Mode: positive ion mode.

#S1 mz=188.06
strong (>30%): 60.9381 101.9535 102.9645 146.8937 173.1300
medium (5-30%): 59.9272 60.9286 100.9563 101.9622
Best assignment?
Likely inorganic or metal-containing ion. A better scan would help confirm this. RT 16.6 min.

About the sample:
Instrument: ABI Sciex 5600 TripleTOF
Run type: standard
Sample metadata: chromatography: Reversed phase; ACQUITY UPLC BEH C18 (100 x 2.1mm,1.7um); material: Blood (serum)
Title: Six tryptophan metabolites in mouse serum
